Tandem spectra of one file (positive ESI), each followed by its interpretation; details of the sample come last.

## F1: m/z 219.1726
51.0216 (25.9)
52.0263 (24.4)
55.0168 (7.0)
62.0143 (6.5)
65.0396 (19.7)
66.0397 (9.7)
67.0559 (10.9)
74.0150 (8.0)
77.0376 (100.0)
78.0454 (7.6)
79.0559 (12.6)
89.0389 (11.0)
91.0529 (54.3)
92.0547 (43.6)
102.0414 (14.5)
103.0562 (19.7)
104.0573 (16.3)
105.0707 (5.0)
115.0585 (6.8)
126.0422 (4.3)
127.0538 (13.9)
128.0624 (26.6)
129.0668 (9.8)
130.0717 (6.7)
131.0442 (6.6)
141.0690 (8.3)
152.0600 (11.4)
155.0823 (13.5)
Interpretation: Composition C15H23O+; not identified further. A better scan would help confirm this. Estimated probability 0.97. RT 1.8 min.

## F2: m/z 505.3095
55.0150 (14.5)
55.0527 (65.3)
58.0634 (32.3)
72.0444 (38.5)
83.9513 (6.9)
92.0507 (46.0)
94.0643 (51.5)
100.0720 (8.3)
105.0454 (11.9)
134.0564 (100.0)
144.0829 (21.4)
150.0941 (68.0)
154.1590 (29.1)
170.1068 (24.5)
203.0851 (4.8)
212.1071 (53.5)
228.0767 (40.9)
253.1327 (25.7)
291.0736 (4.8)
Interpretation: Ion formula probably C29H45O7+. A better scan would help confirm this. Much of the strong signal is not assigned to this ion. RT 1.8 min.

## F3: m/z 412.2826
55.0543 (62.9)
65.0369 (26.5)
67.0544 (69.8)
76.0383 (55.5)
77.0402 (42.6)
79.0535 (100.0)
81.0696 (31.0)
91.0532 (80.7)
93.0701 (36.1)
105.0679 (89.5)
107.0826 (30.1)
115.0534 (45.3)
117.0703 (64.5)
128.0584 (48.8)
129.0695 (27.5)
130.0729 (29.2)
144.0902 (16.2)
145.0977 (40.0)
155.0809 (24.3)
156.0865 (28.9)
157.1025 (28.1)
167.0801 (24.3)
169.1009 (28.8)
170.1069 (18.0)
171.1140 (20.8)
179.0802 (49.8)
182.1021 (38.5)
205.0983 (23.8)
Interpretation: Ion formula probably C26H38NO3+. Another ion of the same compound would help confirm this. Estimated probability 0.72. RT 1.7 min.

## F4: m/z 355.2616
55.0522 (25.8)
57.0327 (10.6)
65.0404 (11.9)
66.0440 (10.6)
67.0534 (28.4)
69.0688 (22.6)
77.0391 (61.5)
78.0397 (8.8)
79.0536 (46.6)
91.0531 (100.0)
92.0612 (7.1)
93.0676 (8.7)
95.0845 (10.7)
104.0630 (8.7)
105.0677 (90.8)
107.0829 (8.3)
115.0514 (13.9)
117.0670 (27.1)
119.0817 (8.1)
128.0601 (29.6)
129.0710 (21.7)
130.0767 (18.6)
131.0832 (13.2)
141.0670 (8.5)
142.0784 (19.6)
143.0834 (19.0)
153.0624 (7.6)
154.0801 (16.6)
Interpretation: Ion formula probably C24H35O2+. Another ion of the same compound would help confirm this. Estimated probability 0.55. RT 1.7 min.

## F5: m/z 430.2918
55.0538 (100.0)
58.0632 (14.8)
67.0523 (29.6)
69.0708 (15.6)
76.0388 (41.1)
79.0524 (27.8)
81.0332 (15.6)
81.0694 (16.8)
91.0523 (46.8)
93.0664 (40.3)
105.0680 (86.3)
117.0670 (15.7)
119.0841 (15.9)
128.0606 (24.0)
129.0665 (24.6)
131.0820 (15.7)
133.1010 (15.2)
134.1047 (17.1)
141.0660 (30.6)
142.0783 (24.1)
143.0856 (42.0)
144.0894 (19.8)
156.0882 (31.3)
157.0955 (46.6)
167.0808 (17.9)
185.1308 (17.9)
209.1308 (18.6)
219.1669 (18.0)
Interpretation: Fragments: 143.0856 C11H11+, 105.0680 C8H9+, 91.0523 C7H7+, 55.0538 C4H7+. Ion formula probably C26H40NO4+. Estimated probability 0.79. RT 1.7 min.

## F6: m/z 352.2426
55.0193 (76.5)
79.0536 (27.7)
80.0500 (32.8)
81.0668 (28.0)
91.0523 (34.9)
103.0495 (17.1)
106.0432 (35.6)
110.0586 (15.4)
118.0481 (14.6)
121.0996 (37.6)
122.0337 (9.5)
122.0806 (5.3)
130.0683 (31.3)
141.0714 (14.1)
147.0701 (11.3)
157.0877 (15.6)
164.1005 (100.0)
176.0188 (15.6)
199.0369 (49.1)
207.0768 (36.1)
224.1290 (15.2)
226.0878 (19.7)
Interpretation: Fragments with one fitting formula: 118.0481 C4H8NO3+, 80.0500 C5H6N+, 55.0193 C3H3O+. RT 1.6 min.

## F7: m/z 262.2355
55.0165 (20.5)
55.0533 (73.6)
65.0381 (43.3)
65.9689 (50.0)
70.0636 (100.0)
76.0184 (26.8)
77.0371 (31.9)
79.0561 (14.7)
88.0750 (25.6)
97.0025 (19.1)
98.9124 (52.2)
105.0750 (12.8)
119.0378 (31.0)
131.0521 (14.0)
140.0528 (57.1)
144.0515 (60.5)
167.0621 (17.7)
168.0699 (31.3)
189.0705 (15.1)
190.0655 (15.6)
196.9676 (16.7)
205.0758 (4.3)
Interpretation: Composition C14H32NO3+; not identified further. A better scan would help confirm this. Much of the strong signal is not assigned to this ion. RT 1.5 min.

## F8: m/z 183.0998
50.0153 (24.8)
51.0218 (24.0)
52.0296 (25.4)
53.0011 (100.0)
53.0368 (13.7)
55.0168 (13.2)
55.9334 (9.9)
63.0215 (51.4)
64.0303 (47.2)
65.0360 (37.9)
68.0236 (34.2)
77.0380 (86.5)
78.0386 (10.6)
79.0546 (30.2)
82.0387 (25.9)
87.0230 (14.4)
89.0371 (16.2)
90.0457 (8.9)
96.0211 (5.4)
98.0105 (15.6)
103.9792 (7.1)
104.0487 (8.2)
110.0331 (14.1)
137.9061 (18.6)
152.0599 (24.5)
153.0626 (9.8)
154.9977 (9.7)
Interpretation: Ion formula probably C10H15O3+. Estimated probability 0.50. RT 1.6 min.

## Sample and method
Source: Antarctic bacteria
MS platform: Agilent QTOF
Sample metadata: medium: CGA
Study: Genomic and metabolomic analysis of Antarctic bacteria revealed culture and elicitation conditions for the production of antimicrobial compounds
Keywords: Metabolome, Antarctic, Bacteria
